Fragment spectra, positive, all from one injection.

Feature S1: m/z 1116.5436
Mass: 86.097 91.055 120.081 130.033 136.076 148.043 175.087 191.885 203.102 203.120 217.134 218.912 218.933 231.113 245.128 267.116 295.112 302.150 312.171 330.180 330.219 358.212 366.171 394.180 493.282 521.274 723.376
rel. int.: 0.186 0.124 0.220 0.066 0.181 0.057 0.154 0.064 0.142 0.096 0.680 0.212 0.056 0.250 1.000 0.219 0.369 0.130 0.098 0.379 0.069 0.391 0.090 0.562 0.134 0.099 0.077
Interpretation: Small ions: 136.076 C8H10NO+, 120.081 C8H10N+, 91.055 C7H7+, 86.097 C5H12N+. Often a marker: 136.076 (tyrosine immonium), 120.081 (phenylalanine immonium), 86.097 (leucine or isoleucine immonium); isomers are possible. It comes off at 6.6 min.

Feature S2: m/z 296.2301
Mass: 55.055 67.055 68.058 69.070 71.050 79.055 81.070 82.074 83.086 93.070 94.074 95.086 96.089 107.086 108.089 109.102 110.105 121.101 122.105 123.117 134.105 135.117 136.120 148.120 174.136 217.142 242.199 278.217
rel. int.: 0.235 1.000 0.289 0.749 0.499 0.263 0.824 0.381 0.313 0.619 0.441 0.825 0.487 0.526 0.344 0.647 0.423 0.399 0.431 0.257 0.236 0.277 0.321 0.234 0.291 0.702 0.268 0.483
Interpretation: Mass differences fit 3 H2O to 242.199. The ion is C18H31O3+. What was isolated is the M+1 isotope of that ion. It comes off at 6.7 min.

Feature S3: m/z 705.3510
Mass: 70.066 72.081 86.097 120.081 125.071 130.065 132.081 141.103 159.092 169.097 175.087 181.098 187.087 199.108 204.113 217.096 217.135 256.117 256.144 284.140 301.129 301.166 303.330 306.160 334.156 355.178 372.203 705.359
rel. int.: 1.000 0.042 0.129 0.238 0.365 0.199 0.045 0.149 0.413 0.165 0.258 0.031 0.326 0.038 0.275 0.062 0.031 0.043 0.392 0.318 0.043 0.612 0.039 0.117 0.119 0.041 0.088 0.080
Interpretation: Small ions: 169.097 C8H13N2O2+, 159.092 C10H11N2+, 141.103 C7H13N2O+, 130.065 C9H8N+, 125.071 C6H9N2O+, 120.081 C8H10N+, 86.097 C5H12N+. Often a marker: 159.092 (tryptophan immonium), 130.065 (indole methylene), 120.081 (phenylalanine immonium); isomers are possible. It comes off at 6.7 min.

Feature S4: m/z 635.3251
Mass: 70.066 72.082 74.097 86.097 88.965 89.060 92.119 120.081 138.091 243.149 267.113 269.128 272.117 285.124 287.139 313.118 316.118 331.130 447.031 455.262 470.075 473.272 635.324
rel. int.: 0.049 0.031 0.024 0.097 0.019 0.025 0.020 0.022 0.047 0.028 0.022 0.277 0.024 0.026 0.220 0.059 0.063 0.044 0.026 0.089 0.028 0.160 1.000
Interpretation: Small ions: 120.081 C8H10N+, 89.060 C4H9O2+, 86.097 C5H12N+, 74.097 C4H12N+. Often a marker: 86.097 (leucine or isoleucine immonium); isomers are possible. It comes off at 6.7 min.

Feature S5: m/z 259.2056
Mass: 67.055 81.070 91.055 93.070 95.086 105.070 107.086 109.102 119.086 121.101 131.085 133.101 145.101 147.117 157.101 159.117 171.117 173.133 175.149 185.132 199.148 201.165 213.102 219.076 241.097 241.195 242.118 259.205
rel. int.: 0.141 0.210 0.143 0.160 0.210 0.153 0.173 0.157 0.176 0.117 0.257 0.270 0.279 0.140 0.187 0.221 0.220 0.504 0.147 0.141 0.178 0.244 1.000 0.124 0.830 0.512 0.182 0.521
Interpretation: Mass differences fit H2O to 241.195. The ion is C18H27O+. It comes off at 6.7 min.

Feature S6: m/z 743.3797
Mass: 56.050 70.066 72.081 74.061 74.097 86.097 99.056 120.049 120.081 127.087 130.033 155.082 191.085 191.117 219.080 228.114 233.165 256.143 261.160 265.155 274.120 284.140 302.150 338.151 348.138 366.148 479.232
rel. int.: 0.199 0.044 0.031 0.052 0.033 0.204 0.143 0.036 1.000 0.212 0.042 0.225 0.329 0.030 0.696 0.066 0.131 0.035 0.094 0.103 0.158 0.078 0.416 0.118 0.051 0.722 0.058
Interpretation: Small ions: 155.082 C7H11N2O2+, 127.087 C6H11N2O+, 120.081 C8H10N+, 99.056 C4H7N2O+, 86.097 C5H12N+. Often a marker: 120.081 (phenylalanine immonium), 86.097 (leucine or isoleucine immonium); isomers are possible. It comes off at 6.7 min.

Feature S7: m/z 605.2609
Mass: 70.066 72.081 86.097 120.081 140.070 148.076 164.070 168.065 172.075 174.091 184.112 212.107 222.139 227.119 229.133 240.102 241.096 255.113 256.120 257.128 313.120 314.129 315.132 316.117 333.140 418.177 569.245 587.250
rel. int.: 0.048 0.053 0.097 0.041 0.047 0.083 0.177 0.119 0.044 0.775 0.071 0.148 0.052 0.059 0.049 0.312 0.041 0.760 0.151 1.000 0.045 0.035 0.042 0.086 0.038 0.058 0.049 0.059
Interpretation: Small ions: 174.091 C11H12NO+, 86.097 C5H12N+. It comes off at 6.8 min.

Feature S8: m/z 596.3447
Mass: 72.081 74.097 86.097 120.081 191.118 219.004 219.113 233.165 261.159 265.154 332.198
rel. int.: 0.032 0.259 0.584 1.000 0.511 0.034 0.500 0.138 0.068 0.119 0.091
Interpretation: Small ions: 120.081 C8H10N+, 86.097 C5H12N+, 74.097 C4H12N+. Often a marker: 120.081 (phenylalanine immonium), 86.097 (leucine or isoleucine immonium); isomers are possible. It comes off at 6.8 min.

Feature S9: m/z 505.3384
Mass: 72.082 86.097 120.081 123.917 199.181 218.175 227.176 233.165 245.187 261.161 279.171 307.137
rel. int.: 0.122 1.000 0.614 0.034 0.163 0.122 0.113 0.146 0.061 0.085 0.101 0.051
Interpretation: Fragment formulas: 233.165 C14H21N2O+, 199.181 C11H23N2O+, 120.081 C8H10N+, 86.097 C5H12N+. Tentatively CC(C)CC(N)C(=O)NC(CC(C)C)C(=O)NC(CC(C)C)C(=O)NC(Cc1ccccc1)C(=O)O or a related isomer (C27H44N4O5, [M+H]+). Class: Polypeptides. It comes off at 6.8 min.
Ranked candidates for C27H44N4O5 [M+H]+: CC(C)CC(N)C(=O)NC(CC(C)C)C(=O)NC(CC(C)C)C(=O)NC(Cc1ccccc1)C(=O)O (15%); CCC(C)C(N)C(=O)NC(C(=O)NC(C(=O)NC(Cc1ccccc1)C(=O)O)C(C)CC)C(C)CC (6%); not listed (79%)

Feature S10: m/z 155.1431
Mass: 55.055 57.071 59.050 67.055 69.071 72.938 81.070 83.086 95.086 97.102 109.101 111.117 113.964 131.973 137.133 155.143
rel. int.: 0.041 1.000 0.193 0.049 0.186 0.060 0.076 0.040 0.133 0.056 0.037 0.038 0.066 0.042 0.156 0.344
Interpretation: Mass differences fit H2O to 137.133. Main product ions: 59.050 C3H7O+, 57.071 C4H9+. C10H19O+; most likely C10H18O as [M+H]+. No structure assigned. It comes off at 6.8 min.

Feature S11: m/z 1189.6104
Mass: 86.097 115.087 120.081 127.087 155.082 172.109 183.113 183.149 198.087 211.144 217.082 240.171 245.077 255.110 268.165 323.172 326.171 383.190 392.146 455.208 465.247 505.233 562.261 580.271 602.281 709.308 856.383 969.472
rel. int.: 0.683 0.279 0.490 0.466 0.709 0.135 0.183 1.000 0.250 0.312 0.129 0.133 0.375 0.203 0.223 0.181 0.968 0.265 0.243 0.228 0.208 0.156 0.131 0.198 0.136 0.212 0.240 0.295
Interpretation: Small ions: 172.109 C7H14N3O2+, 155.082 C7H11N2O2+, 127.087 C6H11N2O+, 120.081 C8H10N+, 115.087 C5H11N2O+, 86.097 C5H12N+. Often a marker: 120.081 (phenylalanine immonium), 86.097 (leucine or isoleucine immonium); isomers are possible. It comes off at 6.9 min.

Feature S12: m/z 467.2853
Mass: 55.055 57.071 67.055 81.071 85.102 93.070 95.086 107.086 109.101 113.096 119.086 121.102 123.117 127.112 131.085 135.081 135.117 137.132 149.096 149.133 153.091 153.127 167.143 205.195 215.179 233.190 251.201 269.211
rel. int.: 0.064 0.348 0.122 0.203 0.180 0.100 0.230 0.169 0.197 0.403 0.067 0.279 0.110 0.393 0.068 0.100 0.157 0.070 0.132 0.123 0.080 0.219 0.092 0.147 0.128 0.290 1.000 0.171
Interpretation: Small ions: 127.112 C8H15O+, 121.102 C9H13+, 113.096 C7H13O+, 109.101 C8H13+, 107.086 C8H11+, 95.086 C7H11+, 85.102 C6H13+, 81.071 C6H9+. Formula candidates: C22H43O10+ 0.67. Top candidate: [M+H]+ of C22H42O10. It comes off at 6.9 min.

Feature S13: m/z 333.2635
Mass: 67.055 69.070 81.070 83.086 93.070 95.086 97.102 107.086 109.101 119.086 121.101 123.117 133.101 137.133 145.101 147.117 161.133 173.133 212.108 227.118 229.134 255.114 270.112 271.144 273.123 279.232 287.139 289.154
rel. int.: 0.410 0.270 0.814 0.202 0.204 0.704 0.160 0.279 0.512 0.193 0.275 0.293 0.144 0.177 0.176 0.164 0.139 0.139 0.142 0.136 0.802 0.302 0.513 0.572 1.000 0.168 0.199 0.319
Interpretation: Mass differences fit 3 H2O to 279.232. Fragments: 95.086 C7H11+, 81.070 C6H9+. C18H37O5+; most likely C18H36O5 as [M+H]+. No structure assigned. Class: Fatty Acyls. It comes off at 6.9 min.

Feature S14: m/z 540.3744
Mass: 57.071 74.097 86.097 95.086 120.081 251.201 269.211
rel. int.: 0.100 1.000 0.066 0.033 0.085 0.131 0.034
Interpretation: Formula candidates: C26H54NO10+ 0.87. Assuming C26H54NO10+: peaks explained: 251.201 C16H27O2+, 57.071 C4H9+. It comes off at 7.0 min.

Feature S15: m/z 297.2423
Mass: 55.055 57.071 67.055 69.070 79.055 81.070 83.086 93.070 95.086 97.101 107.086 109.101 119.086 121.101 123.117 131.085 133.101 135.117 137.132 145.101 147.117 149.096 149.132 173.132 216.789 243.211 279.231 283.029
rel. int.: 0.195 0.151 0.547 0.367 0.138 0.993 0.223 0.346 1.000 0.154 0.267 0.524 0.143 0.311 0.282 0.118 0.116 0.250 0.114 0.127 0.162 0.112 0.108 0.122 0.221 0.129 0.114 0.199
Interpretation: Mass differences fit 3 H2O to 243.211. Peaks explained: 109.101 C8H13+, 95.086 C7H11+, 81.070 C6H9+, 67.055 C5H7+. A weak lead: FA 18:1;O2, C18H34O4, [M+H-H2O]+. It comes off at 7.1 min.

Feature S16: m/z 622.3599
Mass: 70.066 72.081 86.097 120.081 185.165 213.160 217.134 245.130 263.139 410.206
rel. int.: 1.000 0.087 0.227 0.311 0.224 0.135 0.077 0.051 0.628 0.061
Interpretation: Assigned ions: 263.139 C14H19N2O3+, 120.081 C8H10N+, 86.097 C5H12N+, 70.066 C4H8N+. Best ion formula, uncertain: C34H48N5O6+. It comes off at 7.1 min.

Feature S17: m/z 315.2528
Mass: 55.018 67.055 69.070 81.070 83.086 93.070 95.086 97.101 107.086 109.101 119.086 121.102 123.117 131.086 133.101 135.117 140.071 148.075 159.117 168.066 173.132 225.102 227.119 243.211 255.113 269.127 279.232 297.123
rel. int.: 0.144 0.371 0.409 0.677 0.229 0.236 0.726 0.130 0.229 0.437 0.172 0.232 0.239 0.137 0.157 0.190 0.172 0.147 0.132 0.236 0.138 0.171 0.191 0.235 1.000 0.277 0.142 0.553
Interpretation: Mass differences fit 2 H2O to 279.232. The ion is C18H35O4+. It comes off at 7.1 min.

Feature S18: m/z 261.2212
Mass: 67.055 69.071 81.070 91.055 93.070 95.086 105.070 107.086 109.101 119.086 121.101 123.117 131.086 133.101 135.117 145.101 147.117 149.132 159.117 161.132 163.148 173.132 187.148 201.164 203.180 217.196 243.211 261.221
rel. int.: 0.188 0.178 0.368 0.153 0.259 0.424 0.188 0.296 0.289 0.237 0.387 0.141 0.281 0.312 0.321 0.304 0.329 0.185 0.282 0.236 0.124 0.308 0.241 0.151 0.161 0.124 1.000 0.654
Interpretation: Mass differences fit H2O to 243.211. Peaks explained: 243.211 C18H27+, 95.086 C7H11+. A weak lead: FA 18:3, C18H30O2, [M+H-H2O]+. It comes off at 7.1 min.

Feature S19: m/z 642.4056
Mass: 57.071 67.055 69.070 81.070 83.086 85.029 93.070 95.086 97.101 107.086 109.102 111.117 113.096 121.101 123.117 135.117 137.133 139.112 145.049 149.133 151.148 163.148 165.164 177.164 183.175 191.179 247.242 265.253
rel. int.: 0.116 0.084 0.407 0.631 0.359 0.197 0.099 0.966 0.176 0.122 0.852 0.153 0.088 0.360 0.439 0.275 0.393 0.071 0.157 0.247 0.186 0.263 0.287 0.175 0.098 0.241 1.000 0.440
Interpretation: C30H60NO13+; most likely C30H56O13 as [M+NH4]+. No structure assigned. This ion alone may not settle the call. It comes off at 7.1 min.

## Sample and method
Source: Chlorogloeopsis fritschii PCC 6912
Mass spectrometer: Q Exactive HF
Study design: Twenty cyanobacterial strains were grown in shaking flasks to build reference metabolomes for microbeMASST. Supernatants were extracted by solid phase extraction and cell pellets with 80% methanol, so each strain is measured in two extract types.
Sample: setting: shaking flask culture; material: culture supernatant; extract: solid phase extraction
Title: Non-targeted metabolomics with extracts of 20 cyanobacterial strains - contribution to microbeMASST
Tags: Cyanobacteria, Non-targeted metabolomics
